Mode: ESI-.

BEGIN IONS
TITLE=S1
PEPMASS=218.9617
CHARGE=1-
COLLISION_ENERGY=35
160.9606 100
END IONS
[M-H]- of C8H6Cl2O3; best candidate, uncertain: 2,4-Dichlorophenoxyacetic acid, O=C(O)COc1ccc(Cl)cc1Cl. Some main peaks are unassigned, so the spectrum may be mixed. Retention 1783 s.

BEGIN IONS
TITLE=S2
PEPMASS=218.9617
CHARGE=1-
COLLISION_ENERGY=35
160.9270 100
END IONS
Ion formula probably C8H5Cl2O3-. Some main peaks are unassigned, so the spectrum may be mixed. Retention 1785 s.

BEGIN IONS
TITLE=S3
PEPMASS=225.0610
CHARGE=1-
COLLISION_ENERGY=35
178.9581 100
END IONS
Ion formula probably C7H13O8-. A better scan would help confirm this. Some main peaks are unassigned, so the spectrum may be mixed. Retention 1786 s.

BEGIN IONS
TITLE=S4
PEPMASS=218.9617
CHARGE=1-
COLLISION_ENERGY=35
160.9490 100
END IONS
The ion is C8H5Cl2O3-. A better scan would help confirm this. Some main peaks are unassigned, so the spectrum may be mixed. Retention 1786 s.

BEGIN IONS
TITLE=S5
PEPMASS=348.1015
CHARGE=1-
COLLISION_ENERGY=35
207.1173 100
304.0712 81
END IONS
Ion formula probably C16H18N3O4S-. A better scan would help confirm this. Some main peaks are unassigned, so the spectrum may be mixed. Retention 1787 s.

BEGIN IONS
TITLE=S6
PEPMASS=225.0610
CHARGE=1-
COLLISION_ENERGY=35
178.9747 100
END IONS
Ion formula probably C7H13O8-. A better scan would help confirm this. Some main peaks are unassigned, so the spectrum may be mixed. Retention 1788 s.

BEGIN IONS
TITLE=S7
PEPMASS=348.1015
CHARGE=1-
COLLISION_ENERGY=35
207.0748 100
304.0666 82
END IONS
Ion formula probably C16H18N3O4S-. A better scan would help confirm this. Some main peaks are unassigned, so the spectrum may be mixed. Retention 1788 s.

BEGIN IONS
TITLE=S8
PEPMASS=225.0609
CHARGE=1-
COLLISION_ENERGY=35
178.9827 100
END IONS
Ion formula probably C7H13O8-. A better scan would help confirm this. Some main peaks are unassigned, so the spectrum may be mixed. Retention 1789 s.

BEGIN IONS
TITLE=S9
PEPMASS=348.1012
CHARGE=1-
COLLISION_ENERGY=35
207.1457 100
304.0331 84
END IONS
Ion formula probably C16H18N3O4S-. A better scan would help confirm this. Some main peaks are unassigned, so the spectrum may be mixed. Retention 1790 s.

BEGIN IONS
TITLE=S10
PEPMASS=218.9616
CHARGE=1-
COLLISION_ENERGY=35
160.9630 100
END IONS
The ion is C8H5Cl2O3-. A better scan would help confirm this. Some main peaks are unassigned, so the spectrum may be mixed. Retention 1790 s.

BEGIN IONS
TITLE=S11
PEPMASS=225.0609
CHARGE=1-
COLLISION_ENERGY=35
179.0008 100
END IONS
Ion formula probably C7H13O8-. A better scan would help confirm this. Some main peaks are unassigned, so the spectrum may be mixed. Retention 1791 s.

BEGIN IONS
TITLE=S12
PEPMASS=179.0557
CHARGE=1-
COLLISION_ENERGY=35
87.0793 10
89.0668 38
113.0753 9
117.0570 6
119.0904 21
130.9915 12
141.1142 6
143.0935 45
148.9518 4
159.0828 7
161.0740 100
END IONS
Ion formula probably C6H11O6-. Another ion of the same compound would help confirm this. Some main peaks are unassigned, so the spectrum may be mixed. Retention 1791 s.

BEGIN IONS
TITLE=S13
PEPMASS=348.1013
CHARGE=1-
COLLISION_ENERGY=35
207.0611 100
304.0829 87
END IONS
[M-H]- of C16H19N3O4S; a weak lead is Ampicillin, CC1(C)SC2C(NC(=O)C(N)c3ccccc3)C(=O)N2C1C(=O)O or something close to it. A better scan would help confirm this. Estimated probability 0.56. Retention 1791 s.
Assigned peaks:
- 207.0611: C10H11N2OS-
Ranked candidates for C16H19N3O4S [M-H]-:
- Ampicillin, CC1(C)SC2C(NC(=O)C(N)c3ccccc3)C(=O)N2C1C(=O)O, p=56%
- CC1(C)SC2CN(NC(=O)Cc3ccccc3)C(=O)N2C1C(=O)O, p=6%
- Penicillin T, CC1(C)SC2C(NC(=O)Cc3ccc(N)cc3)C(=O)N2C1C(=O)O, p=6%
- cephradine, CC1=C(C(=O)O)N2C(=O)C(NC(=O)C(N)C3=CCC=CC3)C2SC1, p=4%
- none of these, p=28%

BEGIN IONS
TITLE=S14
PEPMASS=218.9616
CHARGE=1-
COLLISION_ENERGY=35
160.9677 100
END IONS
The ion is C8H5Cl2O3-. A better scan would help confirm this. Some main peaks are unassigned, so the spectrum may be mixed. Retention 1792 s.

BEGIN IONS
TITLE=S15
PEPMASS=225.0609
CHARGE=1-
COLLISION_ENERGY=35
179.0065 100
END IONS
Ion formula probably C7H13O8-. A better scan would help confirm this. Some main peaks are unassigned, so the spectrum may be mixed. Retention 1793 s.

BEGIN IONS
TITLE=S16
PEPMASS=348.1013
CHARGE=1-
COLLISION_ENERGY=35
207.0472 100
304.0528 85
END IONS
[M-H]- of C16H19N3O4S; a weak lead is Ampicillin, CC1(C)SC2C(NC(=O)C(N)c3ccccc3)C(=O)N2C1C(=O)O or something close to it. A better scan would help confirm this. Estimated probability 0.56. Retention 1793 s.
Ranked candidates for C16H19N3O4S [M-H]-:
- Ampicillin, CC1(C)SC2C(NC(=O)C(N)c3ccccc3)C(=O)N2C1C(=O)O, p=56%
- CC1(C)SC2CN(NC(=O)Cc3ccccc3)C(=O)N2C1C(=O)O, p=6%
- Penicillin T, CC1(C)SC2C(NC(=O)Cc3ccc(N)cc3)C(=O)N2C1C(=O)O, p=6%
- cephradine, CC1=C(C(=O)O)N2C(=O)C(NC(=O)C(N)C3=CCC=CC3)C2SC1, p=4%
- none of these, p=28%

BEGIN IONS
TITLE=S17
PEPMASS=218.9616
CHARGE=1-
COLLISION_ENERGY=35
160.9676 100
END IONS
Ion formula probably C8H5Cl2O3-. Some main peaks are unassigned, so the spectrum may be mixed. Retention 1793 s.

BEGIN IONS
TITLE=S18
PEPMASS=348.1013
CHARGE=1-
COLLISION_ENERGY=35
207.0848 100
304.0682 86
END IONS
[M-H]- of C16H19N3O4S; a weak lead is Ampicillin, CC1(C)SC2C(NC(=O)C(N)c3ccccc3)C(=O)N2C1C(=O)O or something close to it. A better scan would help confirm this. Estimated probability 0.56. Retention 1795 s.
Assigned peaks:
- 207.0848: C12H15OS-
Ranked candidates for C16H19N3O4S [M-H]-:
- Ampicillin, CC1(C)SC2C(NC(=O)C(N)c3ccccc3)C(=O)N2C1C(=O)O, p=56%
- CC1(C)SC2CN(NC(=O)Cc3ccccc3)C(=O)N2C1C(=O)O, p=6%
- Penicillin T, CC1(C)SC2C(NC(=O)Cc3ccc(N)cc3)C(=O)N2C1C(=O)O, p=6%
- cephradine, CC1=C(C(=O)O)N2C(=O)C(NC(=O)C(N)C3=CCC=CC3)C2SC1, p=4%
- none of these, p=28%

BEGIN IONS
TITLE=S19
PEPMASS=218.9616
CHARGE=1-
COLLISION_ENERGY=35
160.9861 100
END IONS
Ion formula probably C8H5Cl2O3-. A better scan would help confirm this. Some main peaks are unassigned, so the spectrum may be mixed. Retention 1795 s.

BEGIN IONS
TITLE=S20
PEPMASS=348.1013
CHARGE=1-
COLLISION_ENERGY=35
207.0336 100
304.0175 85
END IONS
[M-H]- of C16H19N3O4S; a weak lead is Ampicillin, CC1(C)SC2C(NC(=O)C(N)c3ccccc3)C(=O)N2C1C(=O)O or something close to it. A better scan would help confirm this. Estimated probability 0.56. Retention 1797 s.
Ranked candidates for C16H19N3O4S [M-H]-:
- Ampicillin, CC1(C)SC2C(NC(=O)C(N)c3ccccc3)C(=O)N2C1C(=O)O, p=56%
- CC1(C)SC2CN(NC(=O)Cc3ccccc3)C(=O)N2C1C(=O)O, p=6%
- Penicillin T, CC1(C)SC2C(NC(=O)Cc3ccc(N)cc3)C(=O)N2C1C(=O)O, p=6%
- cephradine, CC1=C(C(=O)O)N2C(=O)C(NC(=O)C(N)C3=CCC=CC3)C2SC1, p=4%
- none of these, p=28%

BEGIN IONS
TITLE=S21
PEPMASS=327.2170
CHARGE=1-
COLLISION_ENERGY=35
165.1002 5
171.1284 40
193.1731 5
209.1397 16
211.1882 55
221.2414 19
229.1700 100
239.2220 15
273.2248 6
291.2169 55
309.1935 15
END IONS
Ion formula probably C18H31O5-. A better scan would help confirm this. Some main peaks are unassigned, so the spectrum may be mixed. Retention 1801 s.

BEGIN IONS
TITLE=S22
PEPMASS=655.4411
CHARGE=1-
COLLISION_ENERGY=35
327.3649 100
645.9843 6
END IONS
A weak lead: FA 18:2;O3, C18H32O5, [2M-H]-. Another ion of the same compound would help confirm this. Estimated probability 0.53. Retention 1804 s.
Assigned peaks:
- 327.3649: C22H47O-

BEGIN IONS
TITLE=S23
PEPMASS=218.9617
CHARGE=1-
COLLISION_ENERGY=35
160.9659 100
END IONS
Ion formula probably C8H5Cl2O3-. Some main peaks are unassigned, so the spectrum may be mixed. Retention 1808 s.

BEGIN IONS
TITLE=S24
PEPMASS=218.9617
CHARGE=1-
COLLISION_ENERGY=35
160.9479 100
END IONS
Ion formula probably C8H5Cl2O3-. A better scan would help confirm this. Some main peaks are unassigned, so the spectrum may be mixed. Retention 1810 s.

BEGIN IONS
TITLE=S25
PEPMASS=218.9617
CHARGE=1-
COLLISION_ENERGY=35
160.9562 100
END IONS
Likely formula C8H6Cl2O3 ([M-H]-, ion C8H5Cl2O3-). Estimated probability 0.89. Retention 1812 s.
Assigned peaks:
- 160.9562: C6H3Cl2O-
Ranked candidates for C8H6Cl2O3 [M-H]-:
- 2,4-Dichlorophenoxyacetic acid, O=C(O)COc1ccc(Cl)cc1Cl, p=32%
- 3,4-dichlorophenoxyacetic acid, O=C(O)COc1ccc(Cl)c(Cl)c1, p=17%
- 2,6-Dichlorophenoxyacetic acid, O=C(O)COc1c(Cl)cccc1Cl, p=4%
- 2-(2,3-dichlorophenoxy)acetic acid, O=C(O)COc1cccc(Cl)c1Cl, p=4%
- none of these, p=43%

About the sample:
Listed for the study as a whole: Jatropha curcas, blank sample
Instrument: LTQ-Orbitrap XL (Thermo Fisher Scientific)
Run details: isolate: KDRI2022_SE15_JC0002; tissue: fruit; dev stage: stage 2; organism: Jatropha curcas
Data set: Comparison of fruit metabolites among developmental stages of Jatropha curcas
